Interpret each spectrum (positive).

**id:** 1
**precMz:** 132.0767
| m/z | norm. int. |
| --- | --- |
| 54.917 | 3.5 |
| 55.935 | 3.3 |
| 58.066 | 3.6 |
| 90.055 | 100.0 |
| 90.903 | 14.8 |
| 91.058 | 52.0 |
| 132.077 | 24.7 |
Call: Tentatively Creatine, CN(CC(=O)O)C(=N)N (C4H9N3O2, [M+H]+). Likely class: Carboxylic acids and derivatives. (p = 0.58).
Fragment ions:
90.055: C3H8NO2+ (loss of CH2N2)
132.077: C4H10N3O2+ (precursor)
Chance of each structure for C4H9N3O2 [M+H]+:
Creatine, CN(CC(=O)O)C(=N)N: 0.58
2-carbamimidamidopropanoic acid, CC(NC(=N)N)C(=O)O: 0.05
not listed: 0.37

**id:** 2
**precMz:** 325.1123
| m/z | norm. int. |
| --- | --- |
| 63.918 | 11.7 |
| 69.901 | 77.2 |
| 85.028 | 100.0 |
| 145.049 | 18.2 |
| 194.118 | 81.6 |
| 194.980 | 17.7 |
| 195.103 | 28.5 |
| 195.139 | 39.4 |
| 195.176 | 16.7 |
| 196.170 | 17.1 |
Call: Ion formula probably C12H21O10+. Much of the strong signal is not assigned to this ion.

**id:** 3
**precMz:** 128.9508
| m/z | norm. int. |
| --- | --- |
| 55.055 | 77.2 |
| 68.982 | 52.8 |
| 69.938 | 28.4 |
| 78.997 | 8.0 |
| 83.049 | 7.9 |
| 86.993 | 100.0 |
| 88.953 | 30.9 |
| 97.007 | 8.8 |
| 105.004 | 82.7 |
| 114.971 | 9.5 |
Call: Unassigned.

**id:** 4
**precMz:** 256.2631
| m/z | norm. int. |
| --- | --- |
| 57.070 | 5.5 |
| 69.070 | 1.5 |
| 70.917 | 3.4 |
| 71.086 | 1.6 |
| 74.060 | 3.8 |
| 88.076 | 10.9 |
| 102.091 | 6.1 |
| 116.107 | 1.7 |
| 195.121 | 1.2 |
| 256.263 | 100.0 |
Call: Likely Palmitamide, CCCCCCCCCCCCCCCC(N)=O or a close isomer (C16H33NO, [M+H]+). Likely class: Fatty Acyls. (p = 0.85).
Fragment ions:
57.070: C4H9+ (loss of C12H25NO)
69.070: C5H9+ (loss of C11H25NO)
71.086: C5H11+ (loss of C11H23NO)
74.060: C3H8NO+ (loss of C13H26)
88.076: C4H10NO+ (loss of C12H24)
102.091: C5H12NO+ (loss of C11H22)
116.107: C6H14NO+ (loss of C10H20)
256.263: C16H34NO+ (precursor)
Chance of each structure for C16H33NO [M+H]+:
Palmitamide, CCCCCCCCCCCCCCCC(N)=O: 0.85
not listed: 0.15

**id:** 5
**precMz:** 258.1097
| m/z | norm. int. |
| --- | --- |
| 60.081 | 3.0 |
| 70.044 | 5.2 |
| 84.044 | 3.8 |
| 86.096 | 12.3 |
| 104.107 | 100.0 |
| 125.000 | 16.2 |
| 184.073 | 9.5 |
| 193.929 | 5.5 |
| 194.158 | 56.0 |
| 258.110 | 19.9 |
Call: Small ions: 104.107 C5H14NO+, 86.096 C5H12N+. Possible markers: 104.107 (choline).

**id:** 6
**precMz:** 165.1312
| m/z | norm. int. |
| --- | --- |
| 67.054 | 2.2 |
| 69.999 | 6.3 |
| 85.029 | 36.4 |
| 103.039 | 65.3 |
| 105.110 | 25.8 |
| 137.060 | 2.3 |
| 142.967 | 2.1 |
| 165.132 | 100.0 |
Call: Neutral losses: C2H4O2 to 105.110.

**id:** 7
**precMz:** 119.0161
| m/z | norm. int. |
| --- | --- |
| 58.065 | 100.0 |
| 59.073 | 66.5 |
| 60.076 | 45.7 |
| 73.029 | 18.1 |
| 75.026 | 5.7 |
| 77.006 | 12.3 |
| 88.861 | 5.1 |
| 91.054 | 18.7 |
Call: Neutral losses: C2H2O to 77.006. Small ions: 73.029 C3H5O2+.

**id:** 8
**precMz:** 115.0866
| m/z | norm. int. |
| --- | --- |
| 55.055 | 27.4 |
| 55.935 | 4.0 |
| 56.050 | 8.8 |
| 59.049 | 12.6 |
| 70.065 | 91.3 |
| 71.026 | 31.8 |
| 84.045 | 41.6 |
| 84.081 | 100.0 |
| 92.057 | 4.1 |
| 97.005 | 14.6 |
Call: Likely formula C5H10N2O ([M+H]+, ion C5H11N2O+). Likely class: Carboxylic acids and derivatives. (p = 0.80).
Fragment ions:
55.055: C4H7+ (loss of CH4N2O)
56.050: C3H6N+ (loss of C2H5NO)
59.049: C3H7O+ (loss of C2H4N2)
70.065: C4H8N+ (loss of CH3NO)
84.045: C4H6NO+ (loss of CH5N)
Chance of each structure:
3-aminopiperidin-2-one, NC1CCCNC1=O as [M+H]+: 0.06
Ornithine, NCCCC(N)C(=O)O as [M+H-H2O]+: 0.05
not listed: 0.89

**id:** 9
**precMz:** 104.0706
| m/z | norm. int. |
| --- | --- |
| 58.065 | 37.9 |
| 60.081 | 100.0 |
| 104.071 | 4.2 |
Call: Likely formula C4H9NO2 ([M+H]+, ion C4H10NO2+). (p = 0.74).
Fragment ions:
58.065: C3H8N+ (loss of CH2O2)
60.081: C3H10N+ (loss of CO2)
104.071: C4H10NO2+ (precursor)

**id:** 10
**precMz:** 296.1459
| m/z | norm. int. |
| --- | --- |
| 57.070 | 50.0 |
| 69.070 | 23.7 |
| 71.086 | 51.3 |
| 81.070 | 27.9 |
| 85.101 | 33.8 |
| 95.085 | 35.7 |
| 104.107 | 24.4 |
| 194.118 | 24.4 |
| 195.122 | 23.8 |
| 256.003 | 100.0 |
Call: Small ions: 104.107 C5H14NO+, 95.085 C7H11+, 85.101 C6H13+, 81.070 C6H9+, 71.086 C5H11+, 69.070 C5H9+, 57.070 C4H9+. Possible markers: 104.107 (choline).

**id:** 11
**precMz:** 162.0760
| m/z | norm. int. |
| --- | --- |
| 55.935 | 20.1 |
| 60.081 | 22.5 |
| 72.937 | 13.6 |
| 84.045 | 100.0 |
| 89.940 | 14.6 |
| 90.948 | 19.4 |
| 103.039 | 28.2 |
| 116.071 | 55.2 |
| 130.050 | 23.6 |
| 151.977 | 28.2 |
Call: Likely Glutamic acid gamma methyl ester, COC(=O)CCC(N)C(=O)O (C6H11NO4, [M+H]+). Likely class: Carboxylic acids and derivatives. (p = 0.82).
Fragment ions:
60.081: C3H10N+ (loss of C3H2O4)
84.045: C4H6NO+ (loss of C2H6O3)
103.039: C4H7O3+ (loss of C2H5NO)
116.071: C5H10NO2+ (loss of CH2O2)
130.050: C5H8NO3+ (loss of CH4O)
Chance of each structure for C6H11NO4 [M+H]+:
Glutamic acid gamma methyl ester, COC(=O)CCC(N)C(=O)O: 0.82
not listed: 0.18

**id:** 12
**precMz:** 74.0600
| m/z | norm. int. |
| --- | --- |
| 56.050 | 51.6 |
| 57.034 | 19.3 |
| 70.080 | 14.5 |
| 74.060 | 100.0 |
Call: Ion formula probably C3H8NO+. (p = 0.78).
Fragment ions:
56.050: C3H6N+ (loss of H2O)
57.034: C3H5O+ (loss of NH3)
74.060: C3H8NO+ (precursor)
Chance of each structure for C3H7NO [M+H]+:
N-Methylacetamide, CNC(C)=O: 0.14
3-methylaziridin-2-ol, CC1NC1O: 0.12
Propanamide, CCC(N)=O: 0.09
3-aminoprop-2-en-1-ol, NC=CCO: 0.06
2-aminoprop-2-en-1-ol, C=C(N)CO: 0.06
not listed: 0.53

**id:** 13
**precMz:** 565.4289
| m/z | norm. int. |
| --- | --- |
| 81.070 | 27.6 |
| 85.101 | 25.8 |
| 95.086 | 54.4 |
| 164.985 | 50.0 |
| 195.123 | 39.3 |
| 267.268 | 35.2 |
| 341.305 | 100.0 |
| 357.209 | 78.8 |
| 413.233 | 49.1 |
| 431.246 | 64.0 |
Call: Small ions: 95.086 C7H11+, 85.101 C6H13+, 81.070 C6H9+.

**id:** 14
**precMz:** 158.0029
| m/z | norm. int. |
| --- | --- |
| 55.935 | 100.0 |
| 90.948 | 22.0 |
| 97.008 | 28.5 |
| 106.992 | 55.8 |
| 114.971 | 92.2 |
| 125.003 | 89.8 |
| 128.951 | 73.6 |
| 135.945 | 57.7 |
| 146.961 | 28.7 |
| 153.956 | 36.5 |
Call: Reads as inorganic or metal-containing ion. (p = 0.80).

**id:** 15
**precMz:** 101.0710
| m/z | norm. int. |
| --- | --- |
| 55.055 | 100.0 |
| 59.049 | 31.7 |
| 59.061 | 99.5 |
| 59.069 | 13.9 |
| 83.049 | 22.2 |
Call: Likely formula C4H8N2O ([M+H]+, ion C4H9N2O+).

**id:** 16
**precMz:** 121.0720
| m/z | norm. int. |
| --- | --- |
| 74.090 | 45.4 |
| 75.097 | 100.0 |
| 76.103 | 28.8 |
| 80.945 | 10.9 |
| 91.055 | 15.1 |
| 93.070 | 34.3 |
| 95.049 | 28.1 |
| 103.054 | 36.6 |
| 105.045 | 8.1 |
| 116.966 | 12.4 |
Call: Not annotated.

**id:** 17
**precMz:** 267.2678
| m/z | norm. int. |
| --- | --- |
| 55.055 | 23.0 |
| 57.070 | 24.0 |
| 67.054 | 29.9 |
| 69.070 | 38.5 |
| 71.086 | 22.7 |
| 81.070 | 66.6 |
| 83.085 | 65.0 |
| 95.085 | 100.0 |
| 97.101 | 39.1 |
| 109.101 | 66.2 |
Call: A weak lead: FOH 18:2, C18H34O, [M+H]+. (p = 0.52).
Fragment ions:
55.055: C4H7+
57.070: C4H9+
67.054: C5H7+
69.070: C5H9+ (loss of C13H26O)
71.086: C5H11+ (loss of C13H24O)
81.070: C6H9+ (loss of C12H26O)
83.085: C6H11+ (loss of C12H24O)
95.085: C7H11+ (loss of C11H24O)
97.101: C7H13+ (loss of C11H22O)
109.101: C8H13+ (loss of C10H22O)

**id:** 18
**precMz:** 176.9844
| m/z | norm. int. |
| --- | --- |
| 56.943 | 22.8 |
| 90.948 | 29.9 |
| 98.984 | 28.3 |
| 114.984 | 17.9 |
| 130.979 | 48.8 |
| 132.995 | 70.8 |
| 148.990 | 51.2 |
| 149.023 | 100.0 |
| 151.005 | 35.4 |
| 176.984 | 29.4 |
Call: Neutral losses: CO to 148.990, CO2 to 132.995, CH2O2 to 130.979.

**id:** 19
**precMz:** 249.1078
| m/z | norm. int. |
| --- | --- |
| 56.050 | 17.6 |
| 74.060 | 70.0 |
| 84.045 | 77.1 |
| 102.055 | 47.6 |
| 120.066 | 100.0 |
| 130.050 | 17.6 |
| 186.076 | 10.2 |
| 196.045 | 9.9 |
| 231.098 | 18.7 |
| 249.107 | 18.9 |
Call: Likely gamma-glutamylthreonine, CC(O)C(NC(=O)CCC(N)C(=O)O)C(=O)O (C9H16N2O6, [M+H]+). (p = 0.77).
Fragment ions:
56.050: C3H6N+ (loss of C6H11NO6)
74.060: C3H8NO+ (loss of C6H9NO5)
84.045: C4H6NO+ (loss of C5H11NO5)
102.055: C4H8NO2+ from *CCC(N)C(=O)O
120.066: C4H10NO3+ from *NC(C(=O)O)C(C)O
130.050: C5H8NO3+ from *C(=O)CCC(N)C(=O)O
186.076: C8H12NO4+ (loss of CH5NO2)
231.098: C9H15N2O5+ (loss of H2O)
249.107: C9H17N2O6+ (precursor)
Chance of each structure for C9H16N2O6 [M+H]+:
gamma-glutamylthreonine, CC(O)C(NC(=O)CCC(N)C(=O)O)C(=O)O: 0.77
not listed: 0.23

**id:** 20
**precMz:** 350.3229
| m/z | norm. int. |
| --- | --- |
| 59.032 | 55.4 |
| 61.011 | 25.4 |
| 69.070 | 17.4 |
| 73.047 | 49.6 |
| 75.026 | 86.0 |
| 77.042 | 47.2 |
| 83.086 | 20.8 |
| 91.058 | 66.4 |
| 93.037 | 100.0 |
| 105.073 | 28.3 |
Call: Small ions: 83.086 C6H11+, 69.070 C5H9+.

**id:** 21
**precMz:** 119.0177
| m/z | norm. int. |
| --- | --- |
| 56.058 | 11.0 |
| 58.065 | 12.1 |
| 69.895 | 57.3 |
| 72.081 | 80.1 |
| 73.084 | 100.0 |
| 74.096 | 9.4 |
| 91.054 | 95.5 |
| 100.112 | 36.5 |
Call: No annotation.

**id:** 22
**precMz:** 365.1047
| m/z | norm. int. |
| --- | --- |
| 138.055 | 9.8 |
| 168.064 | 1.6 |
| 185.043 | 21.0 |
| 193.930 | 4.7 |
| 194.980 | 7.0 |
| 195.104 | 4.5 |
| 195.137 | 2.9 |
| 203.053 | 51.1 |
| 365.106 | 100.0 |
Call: Likely formula C12H22O11 ([M+Na]+, ion C12H22NaO11+). (p = 0.82).
Fragment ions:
185.043: C6H10NaO5+ (loss of C6H12O6)
203.053: C6H12NaO6+ (loss of C6H10O5)
365.106: C12H22NaO11+ (precursor)

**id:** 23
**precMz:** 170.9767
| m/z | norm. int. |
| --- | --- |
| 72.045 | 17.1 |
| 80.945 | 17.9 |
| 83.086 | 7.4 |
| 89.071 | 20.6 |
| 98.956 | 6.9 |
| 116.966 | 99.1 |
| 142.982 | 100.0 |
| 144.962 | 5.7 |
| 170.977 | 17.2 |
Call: Reads as inorganic or metal-containing ion. (p = 0.80).

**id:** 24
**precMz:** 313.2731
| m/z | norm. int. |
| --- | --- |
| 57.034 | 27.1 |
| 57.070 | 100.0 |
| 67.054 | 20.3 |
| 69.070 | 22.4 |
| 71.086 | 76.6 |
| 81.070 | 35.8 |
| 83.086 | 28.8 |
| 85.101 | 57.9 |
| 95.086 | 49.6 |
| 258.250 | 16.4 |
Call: Probably MG 16:0, C19H38O4, as [M+H-H2O]+. (p = 0.82).
Fragment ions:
57.034: C3H5O+
57.070: C4H9+
67.054: C5H7+
69.070: C5H9+
71.086: C5H11+
81.070: C6H9+
83.086: C6H11+
85.101: C6H13+
95.086: C7H11+

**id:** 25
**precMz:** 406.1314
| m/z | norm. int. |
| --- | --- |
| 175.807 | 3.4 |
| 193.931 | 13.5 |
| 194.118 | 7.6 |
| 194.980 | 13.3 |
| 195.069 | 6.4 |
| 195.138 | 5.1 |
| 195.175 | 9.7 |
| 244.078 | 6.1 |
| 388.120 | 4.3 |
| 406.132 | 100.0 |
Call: Ion formula probably C14H25NNaO11+.

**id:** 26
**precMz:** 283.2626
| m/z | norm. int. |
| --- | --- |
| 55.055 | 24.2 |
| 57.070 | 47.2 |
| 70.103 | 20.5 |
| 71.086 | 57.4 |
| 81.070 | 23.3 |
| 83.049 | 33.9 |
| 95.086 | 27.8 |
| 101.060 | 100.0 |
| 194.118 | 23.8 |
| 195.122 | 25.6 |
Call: Likely formula C18H34O2 ([M+H]+, ion C18H35O2+). (p = 0.79).
Fragment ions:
55.055: C4H7+
57.070: C4H9+
71.086: C5H11+
81.070: C6H9+
83.049: C5H7O+
95.086: C7H11+ (loss of C11H24O2)
101.060: C5H9O2+ (loss of C13H26)
Chance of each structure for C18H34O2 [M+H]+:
6,10,14-trimethylpentadecane-2,4-dione, CC(=O)CC(=O)CC(C)CCCC(C)CCCC(C)C: 0.07
6,10,13-trimethylpentadecane-2,4-dione, CCC(C)CCC(C)CCCC(C)CC(=O)CC(C)=O: 0.04
not listed: 0.89

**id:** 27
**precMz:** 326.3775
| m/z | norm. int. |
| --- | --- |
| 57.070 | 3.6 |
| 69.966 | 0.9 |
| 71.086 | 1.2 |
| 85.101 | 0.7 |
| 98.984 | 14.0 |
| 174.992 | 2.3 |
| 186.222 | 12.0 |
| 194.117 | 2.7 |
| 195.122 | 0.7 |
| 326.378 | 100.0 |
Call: The ion is C22H48N+.

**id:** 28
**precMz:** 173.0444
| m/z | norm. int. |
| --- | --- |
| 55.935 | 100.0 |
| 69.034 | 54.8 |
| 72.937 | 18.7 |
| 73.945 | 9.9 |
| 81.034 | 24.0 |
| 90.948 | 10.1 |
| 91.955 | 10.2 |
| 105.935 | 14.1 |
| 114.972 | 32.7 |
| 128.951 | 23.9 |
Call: Ion formula probably C7H9O5+. This spectrum alone may not be enough to confirm it. Much of the strong signal is not assigned to this ion.

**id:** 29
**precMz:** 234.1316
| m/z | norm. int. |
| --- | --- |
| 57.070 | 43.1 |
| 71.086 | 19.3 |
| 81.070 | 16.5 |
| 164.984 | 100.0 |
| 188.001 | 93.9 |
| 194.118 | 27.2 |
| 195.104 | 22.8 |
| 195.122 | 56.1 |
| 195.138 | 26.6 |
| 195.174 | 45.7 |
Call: Small ions: 81.070 C6H9+, 71.086 C5H11+, 57.070 C4H9+.

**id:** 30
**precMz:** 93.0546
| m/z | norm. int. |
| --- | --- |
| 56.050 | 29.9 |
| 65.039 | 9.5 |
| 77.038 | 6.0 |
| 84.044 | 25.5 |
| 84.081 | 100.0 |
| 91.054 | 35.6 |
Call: Small ions: 56.050 C3H6N+.

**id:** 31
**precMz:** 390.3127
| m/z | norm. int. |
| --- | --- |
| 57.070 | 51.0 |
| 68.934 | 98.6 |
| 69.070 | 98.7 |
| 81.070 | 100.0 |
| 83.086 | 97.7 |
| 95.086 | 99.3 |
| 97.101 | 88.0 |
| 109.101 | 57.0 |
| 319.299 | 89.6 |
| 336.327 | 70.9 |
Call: Small ions: 109.101 C8H13+, 97.101 C7H13+, 95.086 C7H11+, 83.086 C6H11+, 81.070 C6H9+, 69.070 C5H9+, 57.070 C4H9+.

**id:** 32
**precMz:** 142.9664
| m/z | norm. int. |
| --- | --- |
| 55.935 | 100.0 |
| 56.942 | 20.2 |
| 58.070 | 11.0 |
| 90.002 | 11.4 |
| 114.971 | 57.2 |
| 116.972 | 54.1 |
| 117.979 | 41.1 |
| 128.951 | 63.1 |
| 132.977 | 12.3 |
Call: Reads as inorganic or metal-containing ion. (p = 0.65).

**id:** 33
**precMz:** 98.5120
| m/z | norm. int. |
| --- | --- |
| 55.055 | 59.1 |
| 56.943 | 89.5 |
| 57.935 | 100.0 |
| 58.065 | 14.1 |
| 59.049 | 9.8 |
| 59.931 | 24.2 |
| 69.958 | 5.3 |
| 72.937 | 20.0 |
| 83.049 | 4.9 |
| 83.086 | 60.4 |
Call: Unassigned.

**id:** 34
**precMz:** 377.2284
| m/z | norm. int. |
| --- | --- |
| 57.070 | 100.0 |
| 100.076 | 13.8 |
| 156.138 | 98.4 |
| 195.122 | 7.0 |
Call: Formula candidates: C17H33N2O7+ (90% of fragment height). Assuming C17H33N2O7+: peaks explained: 195.122 C8H19O5+, 156.138 C9H18NO+, 100.076 C5H10NO+, 57.070 C4H9+.
